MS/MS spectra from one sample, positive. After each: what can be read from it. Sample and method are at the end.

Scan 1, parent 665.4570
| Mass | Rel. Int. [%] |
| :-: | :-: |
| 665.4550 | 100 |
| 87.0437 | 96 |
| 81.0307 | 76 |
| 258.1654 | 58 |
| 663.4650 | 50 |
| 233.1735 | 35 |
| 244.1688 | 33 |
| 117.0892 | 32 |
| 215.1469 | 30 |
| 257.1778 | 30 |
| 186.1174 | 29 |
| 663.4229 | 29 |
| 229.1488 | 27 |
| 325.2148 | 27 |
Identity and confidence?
Small ions: 87.0437 C4H7O2+. No formula scored well. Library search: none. RT 10.1 min.

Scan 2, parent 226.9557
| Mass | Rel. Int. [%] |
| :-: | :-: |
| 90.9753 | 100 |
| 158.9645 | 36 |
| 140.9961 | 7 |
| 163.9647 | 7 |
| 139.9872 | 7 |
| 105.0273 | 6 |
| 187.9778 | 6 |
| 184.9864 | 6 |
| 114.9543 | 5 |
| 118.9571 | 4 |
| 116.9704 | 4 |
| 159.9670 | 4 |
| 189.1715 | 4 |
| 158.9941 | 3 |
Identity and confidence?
Reads as inorganic or metal-containing ion. RT 10.8 min.

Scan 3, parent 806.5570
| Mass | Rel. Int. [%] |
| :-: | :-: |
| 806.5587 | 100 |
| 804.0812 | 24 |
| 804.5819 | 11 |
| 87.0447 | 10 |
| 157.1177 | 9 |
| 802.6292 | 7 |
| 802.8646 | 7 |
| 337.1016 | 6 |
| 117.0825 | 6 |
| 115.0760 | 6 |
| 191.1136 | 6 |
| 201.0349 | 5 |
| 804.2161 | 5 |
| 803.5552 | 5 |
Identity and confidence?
Small ions: 115.0760 C6H11O2+, 87.0447 C4H7O2+. No formula scored well. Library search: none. RT 9.4 min.

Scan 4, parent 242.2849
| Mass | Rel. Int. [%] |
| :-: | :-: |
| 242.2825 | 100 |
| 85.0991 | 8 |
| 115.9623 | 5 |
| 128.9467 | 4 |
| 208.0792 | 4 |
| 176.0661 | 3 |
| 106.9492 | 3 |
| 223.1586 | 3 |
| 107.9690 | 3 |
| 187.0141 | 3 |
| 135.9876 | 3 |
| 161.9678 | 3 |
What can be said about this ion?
Tentative composition C16H36N+. RT 9.8 min.

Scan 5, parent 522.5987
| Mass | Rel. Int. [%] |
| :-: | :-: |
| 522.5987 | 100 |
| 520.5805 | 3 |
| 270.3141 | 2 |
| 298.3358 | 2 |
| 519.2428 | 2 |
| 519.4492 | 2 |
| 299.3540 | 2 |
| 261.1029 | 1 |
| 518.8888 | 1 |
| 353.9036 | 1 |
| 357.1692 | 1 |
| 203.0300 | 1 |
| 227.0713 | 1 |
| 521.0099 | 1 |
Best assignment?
Tentative composition C36H76N+. RT 10.6 min.

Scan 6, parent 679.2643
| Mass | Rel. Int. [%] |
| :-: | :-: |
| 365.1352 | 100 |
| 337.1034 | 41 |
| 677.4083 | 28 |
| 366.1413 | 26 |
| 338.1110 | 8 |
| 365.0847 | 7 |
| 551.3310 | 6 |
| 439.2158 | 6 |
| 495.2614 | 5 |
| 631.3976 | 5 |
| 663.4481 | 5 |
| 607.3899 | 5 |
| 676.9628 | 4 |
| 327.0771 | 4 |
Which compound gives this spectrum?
Candidate ion formulas, none certain: C39H39N2O9+ (58% of fragment height). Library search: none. RT 10.6 min.

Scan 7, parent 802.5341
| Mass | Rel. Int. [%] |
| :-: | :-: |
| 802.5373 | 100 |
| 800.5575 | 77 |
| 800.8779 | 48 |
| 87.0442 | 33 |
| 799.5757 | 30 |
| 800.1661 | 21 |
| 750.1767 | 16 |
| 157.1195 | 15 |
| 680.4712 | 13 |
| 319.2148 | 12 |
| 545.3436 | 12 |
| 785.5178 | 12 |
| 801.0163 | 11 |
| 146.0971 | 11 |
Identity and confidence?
Small ions: 146.0971 C10H12N+, 87.0442 C4H7O2+. No formula scored well. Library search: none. RT 10.1 min.

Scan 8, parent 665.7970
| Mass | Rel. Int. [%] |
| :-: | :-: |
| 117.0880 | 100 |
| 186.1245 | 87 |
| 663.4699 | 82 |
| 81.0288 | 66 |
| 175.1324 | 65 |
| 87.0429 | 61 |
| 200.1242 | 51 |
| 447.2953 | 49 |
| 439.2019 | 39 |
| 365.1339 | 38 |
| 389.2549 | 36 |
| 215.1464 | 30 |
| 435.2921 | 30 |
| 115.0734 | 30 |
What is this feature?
Reads as inorganic or metal-containing ion. A better scan would help confirm this. RT 10.1 min.

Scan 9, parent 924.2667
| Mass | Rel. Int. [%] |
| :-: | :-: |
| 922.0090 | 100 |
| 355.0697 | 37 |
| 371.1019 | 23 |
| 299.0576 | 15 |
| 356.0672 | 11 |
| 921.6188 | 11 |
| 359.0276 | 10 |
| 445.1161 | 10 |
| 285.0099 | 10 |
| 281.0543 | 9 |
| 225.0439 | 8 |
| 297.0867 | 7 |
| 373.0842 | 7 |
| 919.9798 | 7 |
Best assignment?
Reads as siloxane background ion. A better scan would help confirm this. RT 9.9 min.

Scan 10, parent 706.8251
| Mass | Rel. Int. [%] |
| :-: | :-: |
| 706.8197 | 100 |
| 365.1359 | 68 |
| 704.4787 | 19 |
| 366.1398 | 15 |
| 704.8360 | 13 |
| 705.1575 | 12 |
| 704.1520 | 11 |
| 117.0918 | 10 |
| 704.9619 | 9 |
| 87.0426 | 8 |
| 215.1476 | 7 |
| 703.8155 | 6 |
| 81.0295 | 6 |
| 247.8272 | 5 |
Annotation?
Small ions: 117.0918 C6H13O2+. No formula scored well. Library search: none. RT 10.6 min.

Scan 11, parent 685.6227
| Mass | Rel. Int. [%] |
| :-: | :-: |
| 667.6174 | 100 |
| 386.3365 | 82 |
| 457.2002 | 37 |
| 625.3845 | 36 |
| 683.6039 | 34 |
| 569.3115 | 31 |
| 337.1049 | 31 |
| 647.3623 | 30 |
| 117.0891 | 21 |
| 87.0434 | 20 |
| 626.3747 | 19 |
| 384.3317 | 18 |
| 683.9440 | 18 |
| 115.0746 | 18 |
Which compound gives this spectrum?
Tentative composition C44H81N2O3+. A better scan would help confirm this. RT 9.6 min.

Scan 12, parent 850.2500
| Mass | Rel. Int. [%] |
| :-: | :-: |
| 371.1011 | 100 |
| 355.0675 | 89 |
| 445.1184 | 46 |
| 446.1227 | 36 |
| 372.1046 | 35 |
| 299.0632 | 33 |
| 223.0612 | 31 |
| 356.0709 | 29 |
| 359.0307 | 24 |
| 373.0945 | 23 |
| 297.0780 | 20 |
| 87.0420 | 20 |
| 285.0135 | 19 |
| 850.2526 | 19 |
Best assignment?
Reads as siloxane background ion. A better scan would help confirm this. RT 9.5 min.

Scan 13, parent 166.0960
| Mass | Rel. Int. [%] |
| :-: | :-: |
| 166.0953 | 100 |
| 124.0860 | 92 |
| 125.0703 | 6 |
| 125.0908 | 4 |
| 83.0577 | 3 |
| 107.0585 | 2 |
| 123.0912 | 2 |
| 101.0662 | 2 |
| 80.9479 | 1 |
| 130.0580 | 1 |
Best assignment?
Losses from the precursor: C2H2O to 124.0860. Small ions: 124.0860 C6H10N3+. No formula scored well. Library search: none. RT 11.0 min.

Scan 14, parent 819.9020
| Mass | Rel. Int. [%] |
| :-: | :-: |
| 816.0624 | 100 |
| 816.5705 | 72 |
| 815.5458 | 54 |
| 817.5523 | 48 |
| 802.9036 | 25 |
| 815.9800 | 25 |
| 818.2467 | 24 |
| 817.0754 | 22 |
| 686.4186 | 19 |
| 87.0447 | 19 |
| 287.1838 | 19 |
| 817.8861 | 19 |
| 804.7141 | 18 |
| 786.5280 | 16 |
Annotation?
Small ions: 87.0447 C4H7O2+. No formula scored well. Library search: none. RT 10.6 min.

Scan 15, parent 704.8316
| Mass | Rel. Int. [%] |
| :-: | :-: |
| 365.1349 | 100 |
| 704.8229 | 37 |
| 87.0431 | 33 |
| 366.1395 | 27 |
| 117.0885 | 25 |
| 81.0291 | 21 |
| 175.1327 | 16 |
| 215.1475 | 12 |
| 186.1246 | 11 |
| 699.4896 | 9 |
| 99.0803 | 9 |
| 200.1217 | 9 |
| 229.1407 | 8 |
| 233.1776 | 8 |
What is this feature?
Small ions: 87.0431 C4H7O2+. No formula scored well. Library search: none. RT 10.6 min.

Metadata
Mass spectrometer: maXis
Study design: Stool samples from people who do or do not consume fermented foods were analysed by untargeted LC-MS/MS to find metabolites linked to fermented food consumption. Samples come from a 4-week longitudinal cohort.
Run type: blank
Data set: Danone fermentation study
Accession: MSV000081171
